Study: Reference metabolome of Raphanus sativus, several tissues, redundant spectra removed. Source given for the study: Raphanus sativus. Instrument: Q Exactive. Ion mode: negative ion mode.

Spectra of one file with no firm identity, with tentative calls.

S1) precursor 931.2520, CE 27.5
• 151.004 — 28;
• 227.035 — 258 <C13H7O4->;
• 255.030 — 365;
• 256.036 — 48;
• 283.025 — 35;
• 284.033 — 391 <C15H8O6-•>;
• 285.040 — 999 <C15H9O6->;
• 286.044 — 70;
• 431.098 — 23;
• 447.093 — 667 <C21H19O11->;
• 448.096 — 75;
• 483.150 — 34;
• 499.145 — 27;
• 769.196 — 38
Interpretation: [M-H]- of C43H48O23; a weak lead is COc1cc(C=CC(=O)OCC2OC(OC3C(Oc4cc(O)c5c(=O)c(OC6OC(CO)C(O)C(O)C6O)c(-c6ccc(O)cc6)oc5c4)OC(C)C(O)C3O)C(O)C(O)C2O)ccc1O or something close to it. Class: Flavonoids. (p = 0.52).
Ranked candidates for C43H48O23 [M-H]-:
0.09 COc1cc(C=CC(=O)OCC2OC(OC3C(O)C(C)OC(Oc4cc(O)c5c(=O)c(OC6OC(CO)C(O)C(O)C6O)c(-c6ccc(O)cc6)oc5c4)C3O)C(O)C(O)C2O)ccc1O (in silico)
0.07 COc1cc(C=CC(=O)OCC2OC(OC3C(Oc4cc(O)c5c(=O)c(OC6OC(CO)C(O)C(O)C6O)c(-c6ccc(O)cc6)oc5c4)OC(C)C(O)C3O)C(O)C(O)C2O)ccc1O
0.84 something else

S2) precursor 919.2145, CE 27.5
• 71.014 — 129 <C3H3O2->;
• 115.004 — 94 <C4H3O4->;
• 117.035 — 43 <C8H5O->;
• 133.014 — 154 <C4H5O5->;
• 134.038 — 585 <C8H6O2-•>;
• 135.041 — 24;
• 149.061 — 57 <C9H9O2->;
• 178.027 — 54;
• 193.051 — 999 <C10H9O4->;
• 194.054 — 50;
• 271.025 — 35;
• 299.020 — 73;
• 301.036 — 32;
• 309.062 — 61 <C14H13O8->;
• 446.085 — 25;
• 609.146 — 132 <C27H29O16->
Interpretation: Ion C41H43O24-, likely [M-H]- of C41H44O24; structure open. (p = 0.74)

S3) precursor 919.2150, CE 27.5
• 71.014 — 139 <C3H3O2->;
• 115.004 — 168 <C4H3O4->;
• 117.035 — 50 <C8H5O->;
• 133.014 — 347 <C4H5O5->;
• 134.037 — 689 <C8H6O2-•>;
• 149.061 — 57 <C9H9O2->;
• 178.027 — 37;
• 193.051 — 999 <C10H9O4->;
• 194.054 — 57;
• 271.025 — 230;
• 299.020 — 436;
• 300.025 — 69;
• 301.035 — 187 <C15H9O7->;
• 309.062 — 88 <C14H13O8->;
• 446.085 — 155;
• 447.092 — 79;
• 609.146 — 869 <C27H29O16->;
• 610.150 — 135
Interpretation: Ion C41H43O24-, likely [M-H]- of C41H44O24; structure open. (p = 0.74)

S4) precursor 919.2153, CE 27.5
• 71.014 — 123 <C3H3O2->;
• 115.004 — 96 <C4H3O4->;
• 117.035 — 42 <C8H5O->;
• 133.014 — 136 <C4H5O5->;
• 134.037 — 549 <C8H6O2-•>;
• 135.041 — 24;
• 149.061 — 55 <C9H9O2->;
• 178.027 — 44;
• 193.051 — 999 <C10H9O4->;
• 194.054 — 53;
• 271.025 — 39;
• 299.020 — 75;
• 301.035 — 55 <C15H9O7->;
• 309.062 — 64 <C14H13O8->;
• 609.146 — 186 <C27H29O16->;
• 610.150 — 22
Interpretation: Ion C41H43O24-, likely [M-H]- of C41H44O24; structure open. (p = 0.74)

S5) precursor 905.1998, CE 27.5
• 71.014 — 167 <C3H3O2->;
• 115.004 — 361 <C4H3O4->;
• 119.050 — 255 <C8H7O->;
• 133.014 — 999 <C4H5O5->;
• 135.045 — 164 <C8H7O2->;
• 163.040 — 511 <C9H7O3->;
• 177.019 — 87 <C9H5O4->;
• 178.023 — 33;
• 179.035 — 172 <C9H7O4->;
• 271.025 — 98;
• 279.051 — 47 <C13H11O7->;
• 295.046 — 43 <C13H11O8->;
• 299.020 — 159;
• 301.036 — 82 <C15H9O7->;
• 446.086 — 66;
• 609.146 — 325 <C27H29O16->;
• 610.149 — 61;
• 625.142 — 38
Interpretation: Ion formula probably C40H41O24-. (p = 0.51)

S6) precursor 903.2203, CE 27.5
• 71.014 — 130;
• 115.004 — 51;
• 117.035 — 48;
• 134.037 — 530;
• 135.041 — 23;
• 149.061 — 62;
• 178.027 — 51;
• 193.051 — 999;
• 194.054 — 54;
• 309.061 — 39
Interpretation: By mass alone: 115.004 C4H3O4-, 71.014 C3H3O2-.

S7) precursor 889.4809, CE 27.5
• 71.014 — 169 <C3H3O2->;
• 78.959 — 56;
• 87.009 — 53 <C3H3O3->;
• 89.024 — 142 <C3H5O3->;
• 101.024 — 108 <C4H5O3->;
• 113.025 — 80 <C5H5O3->;
• 125.025 — 74 <C6H5O3->;
• 152.996 — 62;
• 171.103 — 999 <C9H15O3->;
• 172.106 — 52;
• 235.082 — 49 <C9H15O7->;
• 245.044 — 68;
• 277.217 — 701 <C18H29O2->;
• 278.222 — 58;
• 379.125 — 155 <C15H23O11->;
• 397.135 — 458 <C15H25O12->;
• 415.145 — 81;
• 481.258 — 134
Interpretation: Ion formula probably C44H73O18-. (p = 0.64)

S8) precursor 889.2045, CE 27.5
• 71.014 — 131 <C3H3O2->;
• 115.004 — 356 <C4H3O4->;
• 119.050 — 264 <C8H7O->;
• 133.014 — 999 <C4H5O5->;
• 134.018 — 21;
• 151.003 — 21;
• 163.040 — 292 <C9H7O3->;
• 271.025 — 170;
• 279.051 — 60 <C13H11O7->;
• 299.020 — 351;
• 300.026 — 54;
• 301.036 — 169 <C15H9O7->;
• 446.085 — 143 <C21H18O11-•>;
• 447.093 — 55;
• 463.090 — 25;
• 609.146 — 556 <C27H29O16->;
• 610.150 — 89
Interpretation: Ion C40H41O23-, likely [M-H]- of C40H42O23; structure open. (p = 0.75)
